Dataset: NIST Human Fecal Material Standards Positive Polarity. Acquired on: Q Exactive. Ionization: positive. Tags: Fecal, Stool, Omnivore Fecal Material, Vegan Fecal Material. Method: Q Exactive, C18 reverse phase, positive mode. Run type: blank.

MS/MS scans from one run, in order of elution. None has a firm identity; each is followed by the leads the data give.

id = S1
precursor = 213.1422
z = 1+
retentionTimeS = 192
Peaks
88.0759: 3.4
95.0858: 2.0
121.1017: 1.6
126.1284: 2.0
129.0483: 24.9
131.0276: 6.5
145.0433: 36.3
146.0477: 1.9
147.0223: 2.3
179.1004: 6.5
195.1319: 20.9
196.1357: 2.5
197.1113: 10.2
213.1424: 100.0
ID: Precursor loses H2O to 195.1319. Low-mass fragments fit 126.1284 C8H16N+, 95.0858 C7H11+.

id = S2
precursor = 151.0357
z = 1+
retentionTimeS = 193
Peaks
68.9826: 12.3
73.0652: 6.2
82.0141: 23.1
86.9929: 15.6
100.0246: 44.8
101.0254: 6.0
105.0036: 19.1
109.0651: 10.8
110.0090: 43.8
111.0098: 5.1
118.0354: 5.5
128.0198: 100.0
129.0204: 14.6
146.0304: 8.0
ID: Likely magnesium adduct ion: MgC5H7N2O2+. Estimated probability 0.79.

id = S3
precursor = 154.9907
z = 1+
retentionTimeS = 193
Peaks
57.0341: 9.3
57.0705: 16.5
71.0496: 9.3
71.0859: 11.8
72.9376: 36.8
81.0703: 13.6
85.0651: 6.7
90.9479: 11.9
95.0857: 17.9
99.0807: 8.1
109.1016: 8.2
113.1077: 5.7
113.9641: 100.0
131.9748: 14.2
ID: Likely iron adduct ion: FeC4H7N2O+. Estimated probability 0.96.

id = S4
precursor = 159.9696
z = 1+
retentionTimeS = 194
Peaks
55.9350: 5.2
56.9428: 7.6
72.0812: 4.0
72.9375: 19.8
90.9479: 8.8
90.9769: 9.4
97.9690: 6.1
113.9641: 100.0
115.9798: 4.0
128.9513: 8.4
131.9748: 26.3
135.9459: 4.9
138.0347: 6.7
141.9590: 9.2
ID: Likely inorganic or metal-containing ion. Estimated probability 0.80.

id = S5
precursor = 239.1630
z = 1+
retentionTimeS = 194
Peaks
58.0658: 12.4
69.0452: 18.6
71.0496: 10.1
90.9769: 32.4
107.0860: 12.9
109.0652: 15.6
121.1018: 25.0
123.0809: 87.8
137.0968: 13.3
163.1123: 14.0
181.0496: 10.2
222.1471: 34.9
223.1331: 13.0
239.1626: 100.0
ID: Low-mass fragments fit 163.1123 C11H15O+, 137.0968 C9H13O+, 123.0809 C8H11O+, 121.1018 C9H13+, 109.0652 C7H9O+, 107.0860 C8H11+, 71.0496 C4H7O+, 58.0658 C3H8N+.

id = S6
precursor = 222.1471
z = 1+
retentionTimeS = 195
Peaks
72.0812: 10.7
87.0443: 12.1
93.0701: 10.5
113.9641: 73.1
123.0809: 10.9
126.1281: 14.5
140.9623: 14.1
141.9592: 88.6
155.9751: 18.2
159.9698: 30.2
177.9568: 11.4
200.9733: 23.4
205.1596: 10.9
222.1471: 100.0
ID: Likely inorganic or metal-containing ion. A better scan would help confirm this. Estimated probability 0.78.

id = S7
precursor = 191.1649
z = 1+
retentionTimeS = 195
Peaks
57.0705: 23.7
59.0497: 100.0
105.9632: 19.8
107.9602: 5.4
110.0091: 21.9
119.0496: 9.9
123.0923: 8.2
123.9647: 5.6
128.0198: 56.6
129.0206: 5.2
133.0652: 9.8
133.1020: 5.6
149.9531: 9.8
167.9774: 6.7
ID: Main product ions: 59.0497 C3H7O+, 57.0705 C4H9+. C10H23O3+; most likely C10H22O3 as [M+H]+. No structure assigned. Estimated probability 0.88.
Possible structures for C10H22O3 [M+H]+ (probability): 1-(1-butoxypropan-2-yloxy)propan-2-ol, CCCCOCC(C)OCC(C)O 27% | 2-(2-butoxypropoxy)propan-1-ol, CCCCOC(C)COC(C)CO 5% | 3-(3-butoxypropoxy)propan-1-ol, CCCCOCCCOCCCO (in silico) 3% | 1-(2-butoxypropoxy)propan-2-ol, CCCCOC(C)COCC(C)O 3% | none of these 62%

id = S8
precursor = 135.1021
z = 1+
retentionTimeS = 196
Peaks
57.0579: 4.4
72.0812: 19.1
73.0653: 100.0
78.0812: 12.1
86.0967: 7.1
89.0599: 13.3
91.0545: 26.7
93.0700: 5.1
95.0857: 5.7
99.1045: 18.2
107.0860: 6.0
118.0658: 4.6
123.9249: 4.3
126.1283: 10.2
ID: Fragment formulas: 89.0599 C4H9O2+, 73.0653 C4H9O+. [M+H]+ of C6H14O3, probably 2-(2-Ethoxyethoxy)ethanol, CCOCCOCCO. Likely class: Organooxygen compounds. Estimated probability 0.80.
Possible structures for C6H14O3 [M+H]+ (probability): 2-(2-Ethoxyethoxy)ethanol, CCOCCOCCO 80% | none of these 20%

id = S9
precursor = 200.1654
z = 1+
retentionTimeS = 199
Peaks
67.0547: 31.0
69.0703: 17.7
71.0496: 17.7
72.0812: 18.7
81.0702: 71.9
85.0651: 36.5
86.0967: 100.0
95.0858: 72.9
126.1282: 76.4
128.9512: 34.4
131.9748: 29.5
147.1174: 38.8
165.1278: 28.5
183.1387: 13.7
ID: Fragments: 95.0858 C7H11+, 81.0702 C6H9+. Best ion formula, uncertain: C11H22NO2+. Estimated probability 0.84.

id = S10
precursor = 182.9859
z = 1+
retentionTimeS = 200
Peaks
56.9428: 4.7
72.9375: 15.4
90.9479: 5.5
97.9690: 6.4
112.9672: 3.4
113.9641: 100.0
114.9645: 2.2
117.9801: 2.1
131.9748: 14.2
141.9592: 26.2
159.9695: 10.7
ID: Likely inorganic or metal-containing ion. Estimated probability 0.80.

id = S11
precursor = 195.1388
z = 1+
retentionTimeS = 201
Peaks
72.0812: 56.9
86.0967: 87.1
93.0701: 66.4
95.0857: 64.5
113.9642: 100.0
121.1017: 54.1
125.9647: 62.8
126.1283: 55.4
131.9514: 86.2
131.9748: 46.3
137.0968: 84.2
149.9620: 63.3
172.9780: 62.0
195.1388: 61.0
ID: Low-mass fragments fit 137.0968 C9H13O+, 126.1283 C8H16N+, 121.1017 C9H13+, 95.0857 C7H11+, 93.0701 C7H9+, 86.0967 C5H12N+, 72.0812 C4H10N+. Often a marker: 86.0967 (leucine or isoleucine immonium); isomers are possible.

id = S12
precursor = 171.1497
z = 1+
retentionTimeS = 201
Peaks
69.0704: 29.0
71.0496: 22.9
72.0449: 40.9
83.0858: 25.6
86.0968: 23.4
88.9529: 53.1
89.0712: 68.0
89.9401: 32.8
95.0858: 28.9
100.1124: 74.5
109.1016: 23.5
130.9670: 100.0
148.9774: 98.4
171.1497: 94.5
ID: Fragment formulas: 100.1124 C6H14N+, 89.0712 C3H9N2O+, 72.0449 C3H6NO+, 69.0704 C5H9+. Best ion formula, uncertain: C9H19N2O+. Estimated probability 0.88.

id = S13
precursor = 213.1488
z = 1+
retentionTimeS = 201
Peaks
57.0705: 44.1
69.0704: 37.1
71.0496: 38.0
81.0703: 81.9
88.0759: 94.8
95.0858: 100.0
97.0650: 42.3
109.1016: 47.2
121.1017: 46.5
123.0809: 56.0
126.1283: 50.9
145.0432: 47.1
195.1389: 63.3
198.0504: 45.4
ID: Precursor loses H2O to 195.1389. Low-mass fragments fit 123.0809 C8H11O+, 121.1017 C9H13+, 109.1016 C8H13+, 97.0650 C6H9O+, 95.0858 C7H11+, 81.0703 C6H9+, 71.0496 C4H7O+, 57.0705 C4H9+.

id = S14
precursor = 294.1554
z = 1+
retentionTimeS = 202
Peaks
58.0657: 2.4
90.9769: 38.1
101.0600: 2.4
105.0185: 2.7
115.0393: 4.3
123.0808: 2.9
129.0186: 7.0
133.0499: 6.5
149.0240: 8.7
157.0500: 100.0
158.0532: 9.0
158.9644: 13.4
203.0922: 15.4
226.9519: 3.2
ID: Assigned ions: 203.0922 C9H15O5+, 157.0500 C7H9O4+, 149.0240 C8H5O3+, 133.0499 C5H9O4+, 129.0186 C5H5O4+, 115.0393 C5H7O3+. [M+NH4]+ of C12H20O7, probably Triethyl citrate, CCOC(=O)CC(O)(CC(=O)OCC)C(=O)OCC. Likely class: Carboxylic acids and derivatives. Estimated probability 0.88.
Possible structures for C12H20O7 [M+NH4]+ (probability): Triethyl citrate, CCOC(=O)CC(O)(CC(=O)OCC)C(=O)OCC 88% | none of these 12%

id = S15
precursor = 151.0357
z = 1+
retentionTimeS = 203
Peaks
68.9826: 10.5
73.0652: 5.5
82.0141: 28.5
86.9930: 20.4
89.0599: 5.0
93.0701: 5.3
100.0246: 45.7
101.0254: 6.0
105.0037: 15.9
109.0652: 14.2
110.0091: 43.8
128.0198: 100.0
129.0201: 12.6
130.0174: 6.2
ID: Likely magnesium adduct ion: MgC5H7N2O2+. Estimated probability 0.79.

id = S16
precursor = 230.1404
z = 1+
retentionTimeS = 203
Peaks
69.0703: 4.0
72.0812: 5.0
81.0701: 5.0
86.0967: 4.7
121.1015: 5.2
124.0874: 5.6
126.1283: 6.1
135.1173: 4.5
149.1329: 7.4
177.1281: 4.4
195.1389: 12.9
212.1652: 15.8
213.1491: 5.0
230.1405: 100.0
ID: Composition C12H16N5+; not identified further. A better scan would help confirm this.

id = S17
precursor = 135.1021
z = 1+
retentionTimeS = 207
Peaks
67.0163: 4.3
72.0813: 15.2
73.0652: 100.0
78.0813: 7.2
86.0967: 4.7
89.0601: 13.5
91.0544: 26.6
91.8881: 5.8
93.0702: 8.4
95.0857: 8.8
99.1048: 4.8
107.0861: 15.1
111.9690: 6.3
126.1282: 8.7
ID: Fragment formulas: 89.0601 C4H9O2+, 73.0652 C4H9O+. [M+H]+ of C6H14O3, probably 2-(2-Ethoxyethoxy)ethanol, CCOCCOCCO. Likely class: Organooxygen compounds. Estimated probability 0.80.
Possible structures for C6H14O3 [M+H]+ (probability): 2-(2-Ethoxyethoxy)ethanol, CCOCCOCCO 80% | none of these 20%

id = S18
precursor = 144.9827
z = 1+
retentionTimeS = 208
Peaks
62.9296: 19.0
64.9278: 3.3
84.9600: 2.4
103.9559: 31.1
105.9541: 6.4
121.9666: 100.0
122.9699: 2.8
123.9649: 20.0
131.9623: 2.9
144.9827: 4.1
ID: Likely inorganic or metal-containing ion. Estimated probability 0.80.

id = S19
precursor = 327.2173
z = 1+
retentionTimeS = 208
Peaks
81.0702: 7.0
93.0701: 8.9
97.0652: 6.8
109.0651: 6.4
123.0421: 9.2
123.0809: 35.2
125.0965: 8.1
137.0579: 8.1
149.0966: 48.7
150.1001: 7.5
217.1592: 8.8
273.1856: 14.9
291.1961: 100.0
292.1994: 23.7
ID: Fragment formulas: 291.1961 C18H27O3+, 273.1856 C18H25O2+, 149.0966 C10H13O+, 123.0809 C8H11O+. C18H31O5+; most likely C18H30O5 as [M+H]+. No structure assigned. Estimated probability 0.84.

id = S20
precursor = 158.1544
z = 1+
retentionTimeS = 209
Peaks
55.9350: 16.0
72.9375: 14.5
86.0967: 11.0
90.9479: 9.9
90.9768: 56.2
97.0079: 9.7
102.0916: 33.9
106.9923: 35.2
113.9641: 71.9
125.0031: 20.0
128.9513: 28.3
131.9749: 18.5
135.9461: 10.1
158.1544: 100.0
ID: Peaks explained: 102.0916 C5H12NO+, 86.0967 C5H12N+. C9H20NO+; most likely C9H19NO as [M+H]+. No structure assigned. Much of the strong signal is not assigned to this ion.

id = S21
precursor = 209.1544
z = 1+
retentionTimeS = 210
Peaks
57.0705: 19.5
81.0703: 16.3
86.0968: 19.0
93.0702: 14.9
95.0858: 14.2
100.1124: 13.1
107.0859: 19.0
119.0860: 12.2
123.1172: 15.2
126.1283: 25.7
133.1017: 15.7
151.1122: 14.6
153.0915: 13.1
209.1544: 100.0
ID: Precursor loses C4H8 to 153.0915. Low-mass fragments fit 151.1122 C10H15O+, 133.1017 C10H13+, 123.1172 C9H15+, 107.0859 C8H11+, 93.0702 C7H9+, 86.0968 C5H12N+, 81.0703 C6H9+, 57.0705 C4H9+. Often a marker: 86.0968 (leucine or isoleucine immonium); isomers are possible.

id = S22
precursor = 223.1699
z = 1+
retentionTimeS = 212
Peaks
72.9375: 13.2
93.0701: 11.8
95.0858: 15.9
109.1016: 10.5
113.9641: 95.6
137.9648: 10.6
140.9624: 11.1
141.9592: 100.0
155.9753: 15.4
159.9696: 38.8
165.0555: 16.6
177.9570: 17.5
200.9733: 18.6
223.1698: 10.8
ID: Assigned ions: 109.1016 C8H13+, 95.0858 C7H11+, 93.0701 C7H9+. Best ion formula, uncertain: C14H23O2+. Much of the strong signal is not assigned to this ion.

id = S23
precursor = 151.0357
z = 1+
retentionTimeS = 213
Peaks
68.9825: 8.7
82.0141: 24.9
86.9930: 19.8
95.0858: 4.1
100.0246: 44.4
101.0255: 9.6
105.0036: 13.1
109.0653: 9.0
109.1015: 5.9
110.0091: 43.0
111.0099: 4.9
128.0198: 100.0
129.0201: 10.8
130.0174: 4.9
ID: Likely magnesium adduct ion: MgC5H7N2O2+. Estimated probability 0.79.

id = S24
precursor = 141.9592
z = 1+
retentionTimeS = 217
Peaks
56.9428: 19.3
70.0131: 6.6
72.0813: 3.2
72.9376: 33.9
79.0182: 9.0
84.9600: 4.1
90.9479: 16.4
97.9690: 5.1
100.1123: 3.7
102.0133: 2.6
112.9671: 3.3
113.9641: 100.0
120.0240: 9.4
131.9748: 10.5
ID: Likely inorganic or metal-containing ion. Estimated probability 0.80.

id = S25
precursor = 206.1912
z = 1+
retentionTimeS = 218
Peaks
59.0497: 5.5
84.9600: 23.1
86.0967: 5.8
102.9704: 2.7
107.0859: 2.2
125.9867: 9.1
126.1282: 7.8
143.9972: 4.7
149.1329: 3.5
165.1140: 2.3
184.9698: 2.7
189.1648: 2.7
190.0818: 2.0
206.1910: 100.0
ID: Precursor loses NH3 to 189.1648. Low-mass fragments fit 149.1329 C11H17+, 126.1282 C8H16N+, 107.0859 C8H11+, 86.0967 C5H12N+. Often a marker: 86.0967 (leucine or isoleucine immonium); isomers are possible.

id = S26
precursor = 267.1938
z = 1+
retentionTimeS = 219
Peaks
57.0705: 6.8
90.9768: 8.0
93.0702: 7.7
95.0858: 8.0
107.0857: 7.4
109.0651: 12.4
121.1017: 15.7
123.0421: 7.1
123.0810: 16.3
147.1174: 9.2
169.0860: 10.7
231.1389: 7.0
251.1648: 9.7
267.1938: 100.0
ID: Low-mass fragments fit 109.0651 C7H9O+, 107.0857 C8H11+, 95.0858 C7H11+, 93.0702 C7H9+, 57.0705 C4H9+.

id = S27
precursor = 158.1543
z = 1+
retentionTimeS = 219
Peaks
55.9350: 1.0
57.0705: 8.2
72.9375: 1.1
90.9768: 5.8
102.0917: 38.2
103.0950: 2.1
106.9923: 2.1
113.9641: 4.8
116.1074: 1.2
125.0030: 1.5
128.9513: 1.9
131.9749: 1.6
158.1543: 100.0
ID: C9H20NO+; most likely C9H19NO as [M+H]+. No structure assigned. A better scan would help confirm this. Estimated probability 0.84.
Possible structures for C9H19NO [M+H]+ (probability): N-(2-methylpropyl)pentanamide, CCCCC(=O)NCC(C)C 9% | 3-methyl-N-(2-methylpropyl)butanamide, CC(C)CNC(=O)CC(C)C 7% | N,N-dibutylformamide, CCCCN(C=O)CCCC 3% | none of these 81%

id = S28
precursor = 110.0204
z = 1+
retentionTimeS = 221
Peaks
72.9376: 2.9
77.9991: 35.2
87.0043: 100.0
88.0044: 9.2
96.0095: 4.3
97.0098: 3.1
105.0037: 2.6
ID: Likely magnesium adduct ion: MgC2H4N3O+. A better scan would help confirm this. Estimated probability 0.89.

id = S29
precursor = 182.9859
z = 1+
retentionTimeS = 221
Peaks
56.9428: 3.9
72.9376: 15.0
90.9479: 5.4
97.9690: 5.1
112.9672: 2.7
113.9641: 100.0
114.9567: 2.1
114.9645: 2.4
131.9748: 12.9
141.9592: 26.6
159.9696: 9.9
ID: Likely inorganic or metal-containing ion. Estimated probability 0.80.
